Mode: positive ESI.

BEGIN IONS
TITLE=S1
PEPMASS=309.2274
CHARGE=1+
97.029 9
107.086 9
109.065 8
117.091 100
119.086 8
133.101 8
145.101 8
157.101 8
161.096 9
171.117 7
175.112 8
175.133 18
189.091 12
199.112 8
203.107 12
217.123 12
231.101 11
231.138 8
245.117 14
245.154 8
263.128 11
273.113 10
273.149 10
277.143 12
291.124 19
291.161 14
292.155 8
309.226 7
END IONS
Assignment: Ion formula probably C15H33O6+. Some main peaks are unassigned, so the spectrum may be mixed. Observed at 5.3 min.

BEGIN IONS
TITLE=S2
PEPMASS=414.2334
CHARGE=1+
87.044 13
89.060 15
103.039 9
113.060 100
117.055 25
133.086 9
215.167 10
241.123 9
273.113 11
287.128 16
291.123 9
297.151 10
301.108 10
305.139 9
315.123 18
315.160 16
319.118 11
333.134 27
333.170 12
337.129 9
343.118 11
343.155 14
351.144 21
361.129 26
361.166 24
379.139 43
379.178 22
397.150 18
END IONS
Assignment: Ion formula probably C17H36NO10+. Some main peaks are unassigned, so the spectrum may be mixed. Observed at 4.9 min.

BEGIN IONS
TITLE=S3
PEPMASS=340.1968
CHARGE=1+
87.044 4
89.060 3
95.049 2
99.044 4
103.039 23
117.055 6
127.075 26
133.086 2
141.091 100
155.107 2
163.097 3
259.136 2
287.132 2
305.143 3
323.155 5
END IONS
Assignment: Likely formula C14H26O8 ([M+NH4]+, ion C14H30NO8+). (p = 0.78). Observed at 5.1 min.
Fragment ions: 141.091 C8H13O2+; 127.075 C7H11O2+; 117.055 C5H9O3+; 103.039 C4H7O3+; 99.044 C5H7O2+; 87.044 C4H7O2+

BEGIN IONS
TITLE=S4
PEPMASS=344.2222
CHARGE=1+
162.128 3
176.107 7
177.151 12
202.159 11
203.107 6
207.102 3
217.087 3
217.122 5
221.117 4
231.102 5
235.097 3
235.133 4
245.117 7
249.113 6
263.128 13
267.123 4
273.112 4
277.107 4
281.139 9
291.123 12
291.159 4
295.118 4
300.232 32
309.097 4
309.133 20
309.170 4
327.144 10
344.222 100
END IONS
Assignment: The ion is C21H30NO3+. Observed at 5.0 min.

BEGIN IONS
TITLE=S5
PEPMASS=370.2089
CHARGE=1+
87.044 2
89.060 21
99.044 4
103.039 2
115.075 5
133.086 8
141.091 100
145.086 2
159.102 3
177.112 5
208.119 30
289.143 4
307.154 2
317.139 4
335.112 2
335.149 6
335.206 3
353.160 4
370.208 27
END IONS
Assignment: By mass alone: 141.091 C8H13O2+, 133.086 C6H13O3+, 115.075 C6H11O2+, 89.060 C4H9O2+. Observed at 5.2 min.

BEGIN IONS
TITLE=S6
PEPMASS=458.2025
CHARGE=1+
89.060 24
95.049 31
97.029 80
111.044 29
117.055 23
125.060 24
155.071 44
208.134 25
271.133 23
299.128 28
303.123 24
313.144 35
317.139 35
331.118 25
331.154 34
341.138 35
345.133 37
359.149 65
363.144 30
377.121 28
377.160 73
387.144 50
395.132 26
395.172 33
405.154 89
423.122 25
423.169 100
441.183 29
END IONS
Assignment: The ion is C21H32NO10+. (p = 0.97). Observed at 4.8 min.
Fragment ions: 405.154 C21H25O8+; 387.144 C21H23O7+; 377.160 C20H25O7+; 363.144 C19H23O7+; 359.149 C20H23O6+; 345.133 C19H21O6+; 341.138 C20H21O5+; 331.154 C19H23O5+; 331.118 C18H19O6+; 317.139 C18H21O5+; 313.144 C19H21O4+; 299.128 C18H19O4+; 208.134 C12H18NO2+; 155.071 C8H11O3+; 125.060 C7H9O2+; 117.055 C5H9O3+; 111.044 C6H7O2+; 97.029 C5H5O2+; 95.049 C6H7O+; 89.060 C4H9O2+

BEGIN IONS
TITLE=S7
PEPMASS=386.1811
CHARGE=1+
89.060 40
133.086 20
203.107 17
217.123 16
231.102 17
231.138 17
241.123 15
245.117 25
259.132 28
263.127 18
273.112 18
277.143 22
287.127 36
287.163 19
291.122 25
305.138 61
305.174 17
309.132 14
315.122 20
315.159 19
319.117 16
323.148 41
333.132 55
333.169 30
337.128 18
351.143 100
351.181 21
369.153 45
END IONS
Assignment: Likely formula C18H24O8 ([M+NH4]+, ion C18H28NO8+). (p = 0.98). Observed at 5.3 min.
Fragment ions: 337.128 C17H21O7+; 323.148 C17H23O6+; 319.117 C17H19O6+; 305.138 C17H21O5+; 287.127 C17H19O4+; 277.143 C16H21O4+; 273.112 C16H17O4+; 263.127 C15H19O4+; 259.132 C16H19O3+; 245.117 C15H17O3+; 241.123 C16H17O2+; 231.138 C15H19O2+; 217.123 C14H17O2+; 203.107 C13H15O2+; 133.086 C6H13O3+; 89.060 C4H9O2+

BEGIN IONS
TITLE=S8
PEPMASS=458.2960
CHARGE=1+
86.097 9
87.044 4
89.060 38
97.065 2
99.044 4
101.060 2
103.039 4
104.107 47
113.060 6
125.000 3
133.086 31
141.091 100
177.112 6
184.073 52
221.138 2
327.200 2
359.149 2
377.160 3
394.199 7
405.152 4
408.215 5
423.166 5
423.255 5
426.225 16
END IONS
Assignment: By mass alone: 141.091 C8H13O2+, 133.086 C6H13O3+, 113.060 C6H9O2+, 104.107 C5H14NO+, 89.060 C4H9O2+, 86.097 C5H12N+. Observed at 5.2 min.

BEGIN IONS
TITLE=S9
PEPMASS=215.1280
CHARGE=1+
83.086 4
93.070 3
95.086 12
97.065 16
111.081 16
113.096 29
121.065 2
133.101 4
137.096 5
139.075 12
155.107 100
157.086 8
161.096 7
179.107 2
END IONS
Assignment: [M+H]+ of C11H18O4; best candidate, uncertain: 8,10-dioxoundecanoic acid, CC(=O)CC(=O)CCCCCCC(=O)O. (p = 0.60). Observed at 4.8 min.
Candidates for C11H18O4 [M+H]+, with the chance of each: 8,10-dioxoundecanoic acid, CC(=O)CC(=O)CCCCCCC(=O)O (60%); 6,8-dioxononyl acetate, CC(=O)CC(=O)CCCCCOC(C)=O (3%); none of these (37%)
Fragment ions: 161.096 C11H13O+; 157.086 C8H13O3+; 155.107 C9H15O2+; 139.075 C8H11O2+; 137.096 C9H13O+; 113.096 C7H13O+; 111.081 C7H11O+; 97.065 C6H9O+; 95.086 C7H11+; 83.086 C6H11+

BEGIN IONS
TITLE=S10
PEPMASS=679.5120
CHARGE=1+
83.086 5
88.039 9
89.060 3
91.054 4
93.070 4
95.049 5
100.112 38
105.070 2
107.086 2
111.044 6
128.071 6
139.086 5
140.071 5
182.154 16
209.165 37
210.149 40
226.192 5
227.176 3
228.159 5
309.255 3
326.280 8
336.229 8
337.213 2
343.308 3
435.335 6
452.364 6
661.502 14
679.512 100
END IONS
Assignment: [M+H]+ of C36H66N6O6; a weak lead is O=C1CCCCC(=O)NCCCCCCNC(=O)CCCCC(=O)NCCCCCCNC(=O)CCCCC(=O)NCCCCCCN1 or something close to it. (p = 0.51). Observed at 5.3 min.
Candidates for C36H66N6O6 [M+H]+, with the chance of each: O=C1CCCCC(=O)NCCCCCCNC(=O)CCCCC(=O)NCCCCCCNC(=O)CCCCC(=O)NCCCCCCN1 (35%); none of these (65%)
Fragment ions: 679.512 C36H67N6O6+ (precursor); 661.502 C36H65N6O5+; 435.335 C26H45NO4+•; 336.229 C18H30N3O3+; 326.280 C18H36N3O2+; 309.255 C18H33N2O2+; 228.159 C12H22NO3+; 227.176 C12H23N2O2+; 226.192 C12H24N3O+; 210.149 C12H20NO2+; 209.165 C12H21N2O+; 182.154 C11H20NO+; 140.071 C7H10NO2+; 139.086 C7H11N2O+; 128.071 C6H10NO2+; 111.044 C6H7O2+; 107.086 C8H11+; 105.070 C8H9+; 100.112 C6H14N+; 95.049 C6H7O+; 93.070 C7H9+; 91.054 C7H7+; 88.039 C3H6NO2+; 83.086 C6H11+

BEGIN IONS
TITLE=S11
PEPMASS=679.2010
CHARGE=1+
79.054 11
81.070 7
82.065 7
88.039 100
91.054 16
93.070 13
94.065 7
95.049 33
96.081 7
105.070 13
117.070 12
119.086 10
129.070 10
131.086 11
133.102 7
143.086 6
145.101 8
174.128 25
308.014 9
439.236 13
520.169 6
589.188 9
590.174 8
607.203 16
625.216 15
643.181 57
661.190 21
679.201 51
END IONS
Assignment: Precursor loses H2O to 661.190, 2 H2O to 643.181. By mass alone: 174.128 C12H16N+, 145.101 C11H13+, 143.086 C11H11+, 133.102 C10H13+, 131.086 C10H11+, 129.070 C10H9+, 119.086 C9H11+, 117.070 C9H9+, 105.070 C8H9+, 96.081 C6H10N+, 95.049 C6H7O+, 94.065 C6H8N+, 93.070 C7H9+, 91.054 C7H7+, 88.039 C3H6NO2+, 82.065 C5H8N+, 81.070 C6H9+, 79.054 C6H7+. Observed at 5.1 min.

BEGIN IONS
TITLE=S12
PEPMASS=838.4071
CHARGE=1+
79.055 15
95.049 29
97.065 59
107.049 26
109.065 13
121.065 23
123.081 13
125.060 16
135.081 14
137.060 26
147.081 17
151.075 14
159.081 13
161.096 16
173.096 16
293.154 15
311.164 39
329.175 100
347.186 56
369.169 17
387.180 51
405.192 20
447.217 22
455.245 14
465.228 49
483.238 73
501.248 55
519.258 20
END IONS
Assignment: By mass alone: 161.096 C11H13O+, 137.060 C8H9O2+, 135.081 C9H11O+, 125.060 C7H9O2+, 123.081 C8H11O+, 121.065 C8H9O+, 109.065 C7H9O+, 107.049 C7H7O+, 97.065 C6H9O+, 95.049 C6H7O+, 79.055 C6H7+. Observed at 4.8 min.

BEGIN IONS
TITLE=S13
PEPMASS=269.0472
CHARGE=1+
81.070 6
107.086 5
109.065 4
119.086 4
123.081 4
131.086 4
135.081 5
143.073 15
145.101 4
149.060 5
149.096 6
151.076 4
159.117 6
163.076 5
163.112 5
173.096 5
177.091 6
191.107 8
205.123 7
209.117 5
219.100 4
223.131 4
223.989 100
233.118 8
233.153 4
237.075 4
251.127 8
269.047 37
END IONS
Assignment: Precursor loses C2H7N to 223.989. By mass alone: 149.096 C10H13O+, 81.070 C6H9+. Observed at 5.0 min.

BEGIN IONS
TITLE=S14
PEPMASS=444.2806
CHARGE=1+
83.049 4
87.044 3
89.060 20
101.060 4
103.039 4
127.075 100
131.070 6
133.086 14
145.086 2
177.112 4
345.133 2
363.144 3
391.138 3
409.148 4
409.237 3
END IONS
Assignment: Likely formula C19H38O10 ([M+NH4]+, ion C19H42NO10+). (p = 0.87). Observed at 4.8 min.
Fragment ions: 133.086 C6H13O3+; 131.070 C6H11O3+; 127.075 C7H11O2+; 89.060 C4H9O2+

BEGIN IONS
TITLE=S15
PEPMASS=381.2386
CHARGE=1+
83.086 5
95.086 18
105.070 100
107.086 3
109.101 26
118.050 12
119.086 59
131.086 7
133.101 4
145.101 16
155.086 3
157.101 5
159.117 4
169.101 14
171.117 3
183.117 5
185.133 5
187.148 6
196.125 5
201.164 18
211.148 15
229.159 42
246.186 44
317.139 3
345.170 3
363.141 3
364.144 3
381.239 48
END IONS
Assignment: Ranked ion formulas (unconfirmed): C20H33N2O5+ 0.74. Assuming C20H33N2O5+: peaks explained: 246.186 C16H24NO+, 229.159 C16H21O+, 201.164 C15H21+, 187.148 C14H19+, 185.133 C14H17+, 183.117 C14H15+, 169.101 C13H13+, 157.101 C12H13+, 145.101 C11H13+, 131.086 C10H11+, 119.086 C9H11+, 118.050 C4H8NO3+, 109.101 C8H13+, 105.070 C8H9+, 95.086 C7H11+, 83.086 C6H11+. Observed at 5.2 min.

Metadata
Source given for the study: Ocean Environmental Samples
Mass spectrometer: Q Exactive
Sample metadata: method: Q Exactive
Dataset: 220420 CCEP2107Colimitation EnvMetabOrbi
Keywords: Ocean
